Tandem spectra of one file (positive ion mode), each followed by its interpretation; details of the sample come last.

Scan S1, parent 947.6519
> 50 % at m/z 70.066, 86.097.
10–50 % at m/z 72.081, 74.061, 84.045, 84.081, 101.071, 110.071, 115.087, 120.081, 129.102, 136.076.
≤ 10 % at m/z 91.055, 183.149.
By mass alone: 136.076 C8H10NO+, 129.102 C6H13N2O+, 120.081 C8H10N+, 115.087 C5H11N2O+, 110.071 C5H8N3+, 101.071 C4H9N2O+, 91.055 C7H7+, 86.097 C5H12N+, 84.081 C5H10N+, 84.045 C4H6NO+, 74.061 C3H8NO+, 72.081 C4H10N+, 70.066 C4H8N+. No formula scored well. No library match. Eluted at 567 s.

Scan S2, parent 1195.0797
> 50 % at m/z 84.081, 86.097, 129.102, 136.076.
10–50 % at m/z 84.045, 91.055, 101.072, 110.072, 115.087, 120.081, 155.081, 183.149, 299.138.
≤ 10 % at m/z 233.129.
By mass alone: 136.076 C8H10NO+, 129.102 C6H13N2O+, 120.081 C8H10N+, 115.087 C5H11N2O+, 110.072 C5H8N3+, 101.072 C4H9N2O+, 91.055 C7H7+, 86.097 C5H12N+, 84.081 C5H10N+, 84.045 C4H6NO+. No formula scored well. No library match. Eluted at 577 s.

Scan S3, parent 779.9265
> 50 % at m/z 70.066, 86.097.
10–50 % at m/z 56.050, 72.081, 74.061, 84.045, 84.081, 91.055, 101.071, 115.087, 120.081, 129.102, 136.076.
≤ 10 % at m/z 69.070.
By mass alone: 136.076 C8H10NO+, 129.102 C6H13N2O+, 120.081 C8H10N+, 115.087 C5H11N2O+, 101.071 C4H9N2O+, 91.055 C7H7+, 86.097 C5H12N+, 84.081 C5H10N+, 84.045 C4H6NO+, 74.061 C3H8NO+, 72.081 C4H10N+, 70.066 C4H8N+, 69.070 C5H9+. No formula scored well. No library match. Eluted at 570 s.

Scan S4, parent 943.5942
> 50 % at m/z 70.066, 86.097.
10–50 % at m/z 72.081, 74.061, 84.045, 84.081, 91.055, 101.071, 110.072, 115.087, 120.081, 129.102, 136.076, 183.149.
By mass alone: 136.076 C8H10NO+, 129.102 C6H13N2O+, 120.081 C8H10N+, 115.087 C5H11N2O+, 110.072 C5H8N3+, 101.071 C4H9N2O+, 91.055 C7H7+, 86.097 C5H12N+, 84.081 C5H10N+, 84.045 C4H6NO+, 74.061 C3H8NO+, 72.081 C4H10N+, 70.066 C4H8N+. No formula scored well. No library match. Eluted at 569 s.

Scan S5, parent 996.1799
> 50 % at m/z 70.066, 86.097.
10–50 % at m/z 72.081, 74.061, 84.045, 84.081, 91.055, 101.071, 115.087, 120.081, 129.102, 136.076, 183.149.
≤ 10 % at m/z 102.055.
By mass alone: 136.076 C8H10NO+, 129.102 C6H13N2O+, 120.081 C8H10N+, 115.087 C5H11N2O+, 102.055 C4H8NO2+, 101.071 C4H9N2O+, 91.055 C7H7+, 86.097 C5H12N+, 84.081 C5H10N+, 84.045 C4H6NO+, 74.061 C3H8NO+, 72.081 C4H10N+, 70.066 C4H8N+. No formula scored well. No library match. Eluted at 573 s.

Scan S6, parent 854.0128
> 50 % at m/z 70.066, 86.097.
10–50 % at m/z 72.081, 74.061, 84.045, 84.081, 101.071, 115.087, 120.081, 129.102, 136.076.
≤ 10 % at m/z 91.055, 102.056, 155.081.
By mass alone: 136.076 C8H10NO+, 129.102 C6H13N2O+, 120.081 C8H10N+, 115.087 C5H11N2O+, 102.056 C4H8NO2+, 101.071 C4H9N2O+, 91.055 C7H7+, 86.097 C5H12N+, 84.081 C5H10N+, 84.045 C4H6NO+, 74.061 C3H8NO+, 72.081 C4H10N+, 70.066 C4H8N+. No formula scored well. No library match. Eluted at 560 s.

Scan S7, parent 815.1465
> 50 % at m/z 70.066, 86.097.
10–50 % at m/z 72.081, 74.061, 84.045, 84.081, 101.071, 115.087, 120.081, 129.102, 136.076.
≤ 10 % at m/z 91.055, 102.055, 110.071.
By mass alone: 136.076 C8H10NO+, 129.102 C6H13N2O+, 120.081 C8H10N+, 115.087 C5H11N2O+, 110.071 C5H8N3+, 102.055 C4H8NO2+, 101.071 C4H9N2O+, 91.055 C7H7+, 86.097 C5H12N+, 84.081 C5H10N+, 84.045 C4H6NO+, 74.061 C3H8NO+, 72.081 C4H10N+, 70.066 C4H8N+. No formula scored well. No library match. Eluted at 573 s.

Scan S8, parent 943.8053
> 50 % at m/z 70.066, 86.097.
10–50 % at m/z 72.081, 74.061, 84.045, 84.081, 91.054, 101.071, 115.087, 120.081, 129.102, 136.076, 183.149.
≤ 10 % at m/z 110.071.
By mass alone: 136.076 C8H10NO+, 129.102 C6H13N2O+, 120.081 C8H10N+, 115.087 C5H11N2O+, 110.071 C5H8N3+, 101.071 C4H9N2O+, 91.054 C7H7+, 86.097 C5H12N+, 84.081 C5H10N+, 84.045 C4H6NO+, 74.061 C3H8NO+, 72.081 C4H10N+, 70.066 C4H8N+. No formula scored well. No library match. Eluted at 577 s.

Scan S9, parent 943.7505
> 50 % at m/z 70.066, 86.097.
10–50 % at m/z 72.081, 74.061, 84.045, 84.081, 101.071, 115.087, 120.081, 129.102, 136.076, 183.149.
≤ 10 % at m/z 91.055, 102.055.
By mass alone: 136.076 C8H10NO+, 129.102 C6H13N2O+, 120.081 C8H10N+, 115.087 C5H11N2O+, 102.055 C4H8NO2+, 101.071 C4H9N2O+, 91.055 C7H7+, 86.097 C5H12N+, 84.081 C5H10N+, 84.045 C4H6NO+, 74.061 C3H8NO+, 72.081 C4H10N+, 70.066 C4H8N+. No formula scored well. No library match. Eluted at 568 s.

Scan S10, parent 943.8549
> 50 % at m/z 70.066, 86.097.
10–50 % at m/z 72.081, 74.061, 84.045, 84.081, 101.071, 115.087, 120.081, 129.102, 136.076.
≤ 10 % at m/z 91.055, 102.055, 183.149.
By mass alone: 136.076 C8H10NO+, 129.102 C6H13N2O+, 120.081 C8H10N+, 115.087 C5H11N2O+, 102.055 C4H8NO2+, 101.071 C4H9N2O+, 91.055 C7H7+, 86.097 C5H12N+, 84.081 C5H10N+, 84.045 C4H6NO+, 74.061 C3H8NO+, 72.081 C4H10N+, 70.066 C4H8N+. No formula scored well. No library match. Eluted at 561 s.

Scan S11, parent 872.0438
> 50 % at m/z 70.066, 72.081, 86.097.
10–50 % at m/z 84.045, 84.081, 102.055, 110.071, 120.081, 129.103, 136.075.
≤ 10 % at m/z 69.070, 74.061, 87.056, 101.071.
By mass alone: 129.103 C6H13N2O+, 120.081 C8H10N+, 110.071 C5H8N3+, 102.055 C4H8NO2+, 101.071 C4H9N2O+, 87.056 C3H7N2O+, 86.097 C5H12N+, 84.081 C5H10N+, 84.045 C4H6NO+, 74.061 C3H8NO+, 72.081 C4H10N+, 70.066 C4H8N+, 69.070 C5H9+. No formula scored well. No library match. Eluted at 577 s.

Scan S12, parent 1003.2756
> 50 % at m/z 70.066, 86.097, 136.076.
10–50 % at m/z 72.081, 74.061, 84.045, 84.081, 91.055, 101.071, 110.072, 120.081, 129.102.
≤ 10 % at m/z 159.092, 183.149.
By mass alone: 136.076 C8H10NO+, 129.102 C6H13N2O+, 120.081 C8H10N+, 110.072 C5H8N3+, 101.071 C4H9N2O+, 91.055 C7H7+, 86.097 C5H12N+, 84.081 C5H10N+, 84.045 C4H6NO+, 74.061 C3H8NO+, 72.081 C4H10N+, 70.066 C4H8N+. No formula scored well. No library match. Eluted at 563 s.

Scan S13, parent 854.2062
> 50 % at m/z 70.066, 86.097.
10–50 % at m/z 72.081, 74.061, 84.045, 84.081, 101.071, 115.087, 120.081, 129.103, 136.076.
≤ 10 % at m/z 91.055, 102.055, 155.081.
By mass alone: 136.076 C8H10NO+, 129.103 C6H13N2O+, 120.081 C8H10N+, 115.087 C5H11N2O+, 102.055 C4H8NO2+, 101.071 C4H9N2O+, 91.055 C7H7+, 86.097 C5H12N+, 84.081 C5H10N+, 84.045 C4H6NO+, 74.061 C3H8NO+, 72.081 C4H10N+, 70.066 C4H8N+. No formula scored well. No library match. Eluted at 558 s.

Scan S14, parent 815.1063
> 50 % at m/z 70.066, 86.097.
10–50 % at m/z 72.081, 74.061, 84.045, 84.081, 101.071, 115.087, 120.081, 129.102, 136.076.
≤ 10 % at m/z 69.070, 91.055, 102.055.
By mass alone: 136.076 C8H10NO+, 129.102 C6H13N2O+, 120.081 C8H10N+, 115.087 C5H11N2O+, 102.055 C4H8NO2+, 101.071 C4H9N2O+, 91.055 C7H7+, 86.097 C5H12N+, 84.081 C5H10N+, 84.045 C4H6NO+, 74.061 C3H8NO+, 72.081 C4H10N+, 70.066 C4H8N+, 69.070 C5H9+. No formula scored well. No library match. Eluted at 563 s.

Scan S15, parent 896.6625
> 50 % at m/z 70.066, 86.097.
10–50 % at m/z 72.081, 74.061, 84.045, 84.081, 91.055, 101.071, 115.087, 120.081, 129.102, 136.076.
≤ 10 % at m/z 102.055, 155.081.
By mass alone: 136.076 C8H10NO+, 129.102 C6H13N2O+, 120.081 C8H10N+, 115.087 C5H11N2O+, 102.055 C4H8NO2+, 101.071 C4H9N2O+, 91.055 C7H7+, 86.097 C5H12N+, 84.081 C5H10N+, 84.045 C4H6NO+, 74.061 C3H8NO+, 72.081 C4H10N+, 70.066 C4H8N+. No formula scored well. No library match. Eluted at 565 s.

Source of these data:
Species: Nostoc sp. PCC 7120
Mass spectrometer: Q Exactive HF
Sample: method: C18 reverse phase, positive ESI, Q Exactive HF; material: cell pellet; extract: methanol-water (4:1)
Data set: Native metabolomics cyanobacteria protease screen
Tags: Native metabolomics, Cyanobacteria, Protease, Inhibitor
